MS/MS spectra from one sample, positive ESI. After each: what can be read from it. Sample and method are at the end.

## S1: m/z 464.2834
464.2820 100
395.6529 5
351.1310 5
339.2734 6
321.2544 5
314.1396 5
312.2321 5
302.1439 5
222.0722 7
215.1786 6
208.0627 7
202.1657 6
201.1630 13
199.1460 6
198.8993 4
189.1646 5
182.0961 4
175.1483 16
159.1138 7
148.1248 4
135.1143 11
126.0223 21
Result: Composition C26H42NO4S+; not identified further. This scan alone may not settle the call. Retention time: 6.5 min.

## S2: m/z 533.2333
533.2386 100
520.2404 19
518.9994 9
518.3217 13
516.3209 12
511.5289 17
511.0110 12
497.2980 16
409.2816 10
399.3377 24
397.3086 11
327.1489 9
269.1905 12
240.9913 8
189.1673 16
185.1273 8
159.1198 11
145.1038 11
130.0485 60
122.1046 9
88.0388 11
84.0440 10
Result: By mass alone: 130.0485 C5H8NO3+, 88.0388 C3H6NO2+, 84.0440 C4H6NO+. Commonly read as 84.0440 (glutamate or glutamine fragment), though other structures fit. Retention time: 6.5 min.

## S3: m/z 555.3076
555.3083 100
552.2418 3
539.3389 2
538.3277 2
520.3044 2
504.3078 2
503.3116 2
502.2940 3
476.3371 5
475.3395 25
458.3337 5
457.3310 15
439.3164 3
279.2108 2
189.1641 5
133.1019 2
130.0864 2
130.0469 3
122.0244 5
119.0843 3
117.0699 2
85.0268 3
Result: Neutral losses: HPO3 to 475.3395. By mass alone: 119.0843 C9H11+. Retention time: 6.6 min.

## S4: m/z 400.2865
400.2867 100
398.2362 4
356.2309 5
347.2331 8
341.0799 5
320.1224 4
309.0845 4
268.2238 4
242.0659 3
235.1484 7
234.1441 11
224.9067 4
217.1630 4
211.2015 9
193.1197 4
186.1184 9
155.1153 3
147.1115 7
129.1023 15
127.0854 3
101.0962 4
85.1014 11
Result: By mass alone: 147.1115 C6H15N2O2+, 101.0962 C6H13O+. Retention time: 6.7 min.

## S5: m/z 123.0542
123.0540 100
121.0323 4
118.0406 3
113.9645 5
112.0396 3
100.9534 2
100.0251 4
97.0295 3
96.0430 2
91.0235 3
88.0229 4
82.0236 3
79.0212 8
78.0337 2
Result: Neutral losses: HCN to 96.0430, CH3NO to 78.0337. By mass alone: 78.0337 C5H4N+. Retention time: 6.7 min.

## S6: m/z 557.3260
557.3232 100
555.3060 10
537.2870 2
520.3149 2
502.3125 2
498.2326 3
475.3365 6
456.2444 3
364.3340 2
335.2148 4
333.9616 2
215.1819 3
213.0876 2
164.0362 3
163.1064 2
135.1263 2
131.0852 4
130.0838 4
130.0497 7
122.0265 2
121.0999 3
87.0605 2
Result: By mass alone: 163.1064 C6H15N2O3+, 131.0852 C10H11+, 130.0497 C5H8NO3+, 121.0999 C9H13+. Retention time: 6.7 min.

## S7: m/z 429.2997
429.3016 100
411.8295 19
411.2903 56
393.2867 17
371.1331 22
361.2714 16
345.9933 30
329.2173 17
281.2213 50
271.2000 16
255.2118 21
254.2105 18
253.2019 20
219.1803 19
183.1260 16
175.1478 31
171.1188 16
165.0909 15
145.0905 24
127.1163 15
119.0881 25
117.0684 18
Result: Unknown. Retention time: 6.7 min.

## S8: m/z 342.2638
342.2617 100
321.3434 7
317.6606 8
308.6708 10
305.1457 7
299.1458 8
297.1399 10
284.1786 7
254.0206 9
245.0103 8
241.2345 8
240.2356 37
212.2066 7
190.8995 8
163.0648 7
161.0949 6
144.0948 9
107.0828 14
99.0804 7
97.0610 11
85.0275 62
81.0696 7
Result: Best ion formula, uncertain: C19H36NO4+. Retention time: 6.8 min.

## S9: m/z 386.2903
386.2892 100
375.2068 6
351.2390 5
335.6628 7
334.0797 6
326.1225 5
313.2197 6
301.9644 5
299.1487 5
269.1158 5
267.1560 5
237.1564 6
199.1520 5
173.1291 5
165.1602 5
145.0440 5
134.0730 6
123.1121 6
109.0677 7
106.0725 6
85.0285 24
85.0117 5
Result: Best ion formula, uncertain: C21H40NO5+. This scan alone may not settle the call. Retention time: 6.9 min.

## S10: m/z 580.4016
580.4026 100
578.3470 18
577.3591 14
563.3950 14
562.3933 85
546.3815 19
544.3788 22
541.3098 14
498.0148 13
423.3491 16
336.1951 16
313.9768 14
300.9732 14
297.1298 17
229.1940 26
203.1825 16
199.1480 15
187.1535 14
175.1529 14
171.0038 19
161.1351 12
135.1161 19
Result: Neutral losses: 2 H2O to 544.3788. By mass alone: 135.1161 C10H15+. Retention time: 6.9 min.

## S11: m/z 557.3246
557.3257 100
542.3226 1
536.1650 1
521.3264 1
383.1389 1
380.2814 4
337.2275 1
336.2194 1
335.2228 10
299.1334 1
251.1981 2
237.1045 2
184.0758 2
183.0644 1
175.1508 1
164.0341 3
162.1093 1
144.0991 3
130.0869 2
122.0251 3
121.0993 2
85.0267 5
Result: Not annotated. Retention time: 7.1 min.

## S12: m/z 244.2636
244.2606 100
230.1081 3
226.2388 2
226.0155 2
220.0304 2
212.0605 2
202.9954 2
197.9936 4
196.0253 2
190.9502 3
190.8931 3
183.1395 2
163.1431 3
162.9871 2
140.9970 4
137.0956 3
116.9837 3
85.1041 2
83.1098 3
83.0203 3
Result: Best ion formula, uncertain: C15H34NO+. This scan alone may not settle the call. Retention time: 7.2 min.

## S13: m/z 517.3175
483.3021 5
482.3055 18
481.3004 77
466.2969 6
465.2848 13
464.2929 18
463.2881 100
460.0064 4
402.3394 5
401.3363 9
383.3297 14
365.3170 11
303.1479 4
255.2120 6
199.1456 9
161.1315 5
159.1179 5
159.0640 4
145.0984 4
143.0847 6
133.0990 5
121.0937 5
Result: Composition C27H49O7S+; not identified further. This ion alone may not settle the call. Retention time: 7.3 min.

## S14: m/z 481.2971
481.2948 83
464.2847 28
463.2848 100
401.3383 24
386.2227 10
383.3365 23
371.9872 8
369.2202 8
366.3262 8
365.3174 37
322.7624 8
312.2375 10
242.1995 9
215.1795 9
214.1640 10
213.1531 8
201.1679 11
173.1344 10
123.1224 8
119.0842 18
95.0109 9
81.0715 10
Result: Neutral losses: H2O to 463.2848, SO3 to 401.3383. By mass alone: 119.0842 C9H11+. Retention time: 7.4 min.

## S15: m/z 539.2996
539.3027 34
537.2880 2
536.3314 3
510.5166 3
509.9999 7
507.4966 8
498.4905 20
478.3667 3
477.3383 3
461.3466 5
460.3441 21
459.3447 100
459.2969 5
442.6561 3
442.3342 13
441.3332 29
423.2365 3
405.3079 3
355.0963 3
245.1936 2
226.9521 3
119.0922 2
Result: Composition C27H48NaO7S+; not identified further. This scan alone may not settle the call. Retention time: 7.4 min.

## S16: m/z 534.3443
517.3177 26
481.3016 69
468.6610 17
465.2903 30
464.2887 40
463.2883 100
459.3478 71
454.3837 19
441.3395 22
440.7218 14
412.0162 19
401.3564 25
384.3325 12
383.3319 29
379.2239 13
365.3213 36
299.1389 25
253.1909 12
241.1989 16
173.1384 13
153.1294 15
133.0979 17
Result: Best ion formula, uncertain: C27H52NO7S+. Retention time: 7.4 min.

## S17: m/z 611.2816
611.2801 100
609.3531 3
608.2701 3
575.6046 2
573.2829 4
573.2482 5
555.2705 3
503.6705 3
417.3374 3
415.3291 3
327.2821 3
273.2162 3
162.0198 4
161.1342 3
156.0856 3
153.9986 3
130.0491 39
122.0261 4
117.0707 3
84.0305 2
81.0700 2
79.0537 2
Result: By mass alone: 130.0491 C5H8NO3+, 81.0700 C6H9+, 79.0537 C6H7+. Retention time: 7.4 min.

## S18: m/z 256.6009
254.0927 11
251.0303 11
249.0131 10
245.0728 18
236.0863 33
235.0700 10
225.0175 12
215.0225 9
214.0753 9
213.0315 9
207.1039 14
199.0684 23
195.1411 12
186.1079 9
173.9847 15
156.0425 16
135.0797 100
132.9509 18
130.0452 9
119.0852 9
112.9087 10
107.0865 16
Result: No confident match or formula. Retention time: 7.6 min.

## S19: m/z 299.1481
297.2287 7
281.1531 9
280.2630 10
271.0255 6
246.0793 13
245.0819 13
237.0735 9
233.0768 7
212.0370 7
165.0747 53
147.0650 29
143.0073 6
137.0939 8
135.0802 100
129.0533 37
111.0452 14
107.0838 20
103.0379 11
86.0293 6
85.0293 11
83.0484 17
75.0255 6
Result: Best ion formula, uncertain: C15H23O6+. Retention time: 7.6 min.
Assigned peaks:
  83.0484 = C5H7O+
  103.0379 = C4H7O3+ loss of C11H16O3
  129.0533 = C6H9O3+ loss of C9H14O3
  135.0802 = C9H11O+ loss of C6H12O5
  147.0650 = C6H11O4+ loss of C9H12O2
  165.0747 = C6H13O5+ loss of C9H10O
  237.0735 = C12H13O5+ loss of C3H10O

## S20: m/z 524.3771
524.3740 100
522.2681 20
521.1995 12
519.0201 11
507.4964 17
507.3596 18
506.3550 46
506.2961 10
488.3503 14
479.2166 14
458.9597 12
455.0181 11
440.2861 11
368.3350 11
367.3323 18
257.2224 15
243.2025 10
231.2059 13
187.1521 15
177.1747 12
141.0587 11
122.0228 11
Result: No annotation. Retention time: 7.8 min.

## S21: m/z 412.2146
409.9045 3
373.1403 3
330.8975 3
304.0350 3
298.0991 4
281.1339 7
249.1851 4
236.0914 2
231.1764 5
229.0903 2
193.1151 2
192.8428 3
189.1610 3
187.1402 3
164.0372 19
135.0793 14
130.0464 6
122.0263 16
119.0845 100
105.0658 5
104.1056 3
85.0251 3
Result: Best ion formula, uncertain: C21H34NO5S+. Retention time: 7.8 min.
Assigned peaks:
  119.0845 = C9H11+
  122.0263 = C3H8NO2S+
  135.0793 = C9H11O+
  164.0372 = C5H10NO3S+
  231.1764 = C13H27OS+ loss of C8H7NO4
  281.1339 = C19H21S+ loss of C2H13NO5

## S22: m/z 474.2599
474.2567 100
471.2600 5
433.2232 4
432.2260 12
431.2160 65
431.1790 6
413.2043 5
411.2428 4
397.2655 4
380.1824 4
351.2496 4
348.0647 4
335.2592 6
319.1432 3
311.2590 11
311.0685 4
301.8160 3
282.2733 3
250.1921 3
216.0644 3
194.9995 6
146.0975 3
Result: A weak lead: LPE 16:1, C21H42NO7P, [M+Na]+. This ion alone may not settle the call. Retention time: 7.9 min.
Assigned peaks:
  319.1432 = C18H24O3P+ loss of C3H18NNaO4
  351.2496 = C19H36NaO4+ loss of C2H6NO3P
  380.1824 = C16H31NO7P+ loss of C5H11Na
  413.2043 = C19H35NaO6P+ loss of C2H7NO
  431.2160 = C19H37NaO7P+ loss of C2H5N
  474.2567 = C21H42NNaO7P+ (precursor)

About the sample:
Sample origin: Mus musculus
Mass spectrometer: maXis
Project: CalTech murine model autism study
